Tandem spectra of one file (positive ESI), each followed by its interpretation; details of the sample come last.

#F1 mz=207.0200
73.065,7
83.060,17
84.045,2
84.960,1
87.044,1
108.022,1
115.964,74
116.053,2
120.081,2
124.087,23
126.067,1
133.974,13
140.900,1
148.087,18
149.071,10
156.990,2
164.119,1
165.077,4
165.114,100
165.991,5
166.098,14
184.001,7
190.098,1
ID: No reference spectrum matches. Formula: undetermined. Eluted at 6.7 min.

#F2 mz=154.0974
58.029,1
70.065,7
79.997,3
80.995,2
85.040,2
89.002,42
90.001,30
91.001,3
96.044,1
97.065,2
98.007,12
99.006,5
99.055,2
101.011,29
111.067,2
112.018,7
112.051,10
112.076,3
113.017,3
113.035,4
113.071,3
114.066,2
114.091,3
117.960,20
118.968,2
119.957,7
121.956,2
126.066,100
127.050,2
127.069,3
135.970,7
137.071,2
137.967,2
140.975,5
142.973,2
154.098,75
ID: Likely formula C7H11N3O ([M+H]+, ion C7H12N3O+). Eluted at 6.5 min.

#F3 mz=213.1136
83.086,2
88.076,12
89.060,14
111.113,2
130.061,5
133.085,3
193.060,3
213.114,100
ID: Tentative composition C12H13N4+. Another ion of the same compound would help confirm this. Eluted at 6.8 min.

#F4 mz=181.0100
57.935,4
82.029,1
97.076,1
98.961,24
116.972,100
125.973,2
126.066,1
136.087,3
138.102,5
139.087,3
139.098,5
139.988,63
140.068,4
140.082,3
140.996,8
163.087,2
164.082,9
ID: Likely inorganic or metal-containing ion. This scan alone may not settle the call. Eluted at 6.8 min.

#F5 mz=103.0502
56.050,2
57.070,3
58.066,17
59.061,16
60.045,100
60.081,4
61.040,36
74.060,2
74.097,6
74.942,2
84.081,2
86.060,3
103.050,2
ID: Likely Acetylurea, CC(=O)NC(N)=O (C3H6N2O2, [M+H]+). Eluted at 6.7 min.
Structure candidates for C3H6N2O2 [M+H]+, most likely first: 0.80 Acetylurea, CC(=O)NC(N)=O; 0.20 other
Assigned peaks: m/z 103.050 C3H7N2O2+ precursor; m/z 60.045 C2H6NO+ (loss of HNCO); m/z 59.061 C2H7N2+ (loss of CO2)

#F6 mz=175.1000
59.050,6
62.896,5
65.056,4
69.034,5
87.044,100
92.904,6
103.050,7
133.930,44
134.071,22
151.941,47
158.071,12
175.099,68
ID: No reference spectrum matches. Formula: undetermined. Eluted at 6.8 min.

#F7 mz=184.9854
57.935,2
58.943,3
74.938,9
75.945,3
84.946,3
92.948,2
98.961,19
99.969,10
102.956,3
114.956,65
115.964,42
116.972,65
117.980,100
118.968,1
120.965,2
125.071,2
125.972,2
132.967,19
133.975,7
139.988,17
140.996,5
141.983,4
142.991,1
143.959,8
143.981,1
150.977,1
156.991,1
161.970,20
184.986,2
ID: Likely inorganic or metal-containing ion. Eluted at 6.7 min.

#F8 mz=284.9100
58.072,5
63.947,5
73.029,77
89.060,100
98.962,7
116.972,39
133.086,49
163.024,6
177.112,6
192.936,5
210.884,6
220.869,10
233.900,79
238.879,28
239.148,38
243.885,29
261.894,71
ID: Likely inorganic or metal-containing ion. Eluted at 6.8 min.

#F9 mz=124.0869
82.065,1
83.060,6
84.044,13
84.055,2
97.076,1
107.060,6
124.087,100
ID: Ion formula C6H10N3+; adduct and structure open. Class: Diazines. Eluted at 6.8 min.
Assigned peaks: m/z 124.087 C6H10N3+ precursor; m/z 107.060 C6H7N2+ (loss of NH3); m/z 97.076 C5H9N2+ (loss of HCN); m/z 84.055 C3H6N3+ (loss of C3H4); m/z 83.060 C4H7N2+ (loss of C2H3N); m/z 82.065 C5H8N+ (loss of CH2N2)

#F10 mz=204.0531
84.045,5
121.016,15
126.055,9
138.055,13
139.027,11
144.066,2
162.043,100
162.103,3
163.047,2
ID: Reads as calcium adduct ion (CaC4H12N4O3+). Eluted at 6.5 min.

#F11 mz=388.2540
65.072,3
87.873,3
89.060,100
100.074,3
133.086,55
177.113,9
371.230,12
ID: Likely Octaethylene glycol, OCCOCCOCCOCCOCCOCCOCCOCCO (C16H34O9, [M+NH4]+). Class: Organooxygen compounds. Eluted at 6.6 min.
Structure candidates for C16H34O9 [M+NH4]+, most likely first: 0.90 Octaethylene glycol, OCCOCCOCCOCCOCCOCCOCCOCCO; 0.10 other
Assigned peaks: m/z 177.113 C8H17O4+ from *CCOCCOCCOCCO; m/z 133.086 C6H13O3+ from *CCOCCOCCO; m/z 89.060 C4H9O2+ from *CCOCCO

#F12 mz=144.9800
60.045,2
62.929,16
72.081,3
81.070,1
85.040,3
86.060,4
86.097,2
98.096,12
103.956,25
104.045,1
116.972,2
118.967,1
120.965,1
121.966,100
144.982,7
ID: Likely inorganic or metal-containing ion. This scan alone may not settle the call. Eluted at 6.8 min.

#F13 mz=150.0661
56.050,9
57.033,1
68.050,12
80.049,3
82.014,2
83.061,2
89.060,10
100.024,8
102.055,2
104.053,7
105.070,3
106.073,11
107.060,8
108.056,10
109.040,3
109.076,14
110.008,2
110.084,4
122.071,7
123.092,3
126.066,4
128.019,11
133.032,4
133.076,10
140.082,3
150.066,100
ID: Ion formula C7H8N3O+; adduct and structure open. This scan alone may not settle the call. Eluted at 6.8 min.

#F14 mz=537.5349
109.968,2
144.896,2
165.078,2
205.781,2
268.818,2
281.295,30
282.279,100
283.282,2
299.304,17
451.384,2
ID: Likely N-[2-(hexadecanoylamino)ethyl]hexadecanamide, CCCCCCCCCCCCCCCC(=O)NCCNC(=O)CCCCCCCCCCCCCCC or a close isomer (C34H68N2O2, [M+H]+). Class: Fatty Acyls. Eluted at 6.6 min.
Structure candidates for C34H68N2O2 [M+H]+, most likely first: 0.72 N-[2-(hexadecanoylamino)ethyl]hexadecanamide, CCCCCCCCCCCCCCCC(=O)NCCNC(=O)CCCCCCCCCCCCCCC; 0.04 2-hexyl-N-[2-(2-hexyldecanoylamino)ethyl]decanamide, CCCCCCCCC(CCCCCC)C(=O)NCCNC(=O)C(CCCCCC)CCCCCCCC; 0.24 other
Assigned peaks: m/z 299.304 C18H39N2O+; m/z 282.279 C18H36NO+; m/z 281.295 C18H37N2+

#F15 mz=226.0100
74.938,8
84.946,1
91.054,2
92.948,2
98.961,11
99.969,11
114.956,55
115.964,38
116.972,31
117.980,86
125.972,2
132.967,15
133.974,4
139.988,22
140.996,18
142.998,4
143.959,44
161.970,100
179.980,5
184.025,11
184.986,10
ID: Likely inorganic or metal-containing ion. Eluted at 6.7 min.

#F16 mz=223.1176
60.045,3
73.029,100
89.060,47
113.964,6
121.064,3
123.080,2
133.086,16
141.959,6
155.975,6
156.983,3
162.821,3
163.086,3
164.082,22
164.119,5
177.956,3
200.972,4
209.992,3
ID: Tentatively 2-[2-[2-(2-hydroxyethoxy)ethoxy]ethoxy]ethyl formate, O=COCCOCCOCCOCCO (C9H18O6, [M+H]+). This scan alone may not settle the call. Eluted at 6.6 min.
Structure candidates for C9H18O6 [M+H]+, most likely first: 0.58 2-[2-[2-(2-hydroxyethoxy)ethoxy]ethoxy]ethyl formate, O=COCCOCCOCCOCCO; 0.42 other
Assigned peaks: m/z 133.086 C6H13O3+ (loss of C3H6O3); m/z 89.060 C4H9O2+; m/z 73.029 C3H5O2+

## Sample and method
Source given for the study: environmental samples
MS platform: Q Exactive
Preparation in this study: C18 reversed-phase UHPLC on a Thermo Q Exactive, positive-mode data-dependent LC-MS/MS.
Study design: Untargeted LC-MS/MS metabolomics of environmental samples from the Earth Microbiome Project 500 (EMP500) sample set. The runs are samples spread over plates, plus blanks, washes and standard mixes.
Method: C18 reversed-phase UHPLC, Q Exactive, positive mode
Study: EMP 500 Metabolomics
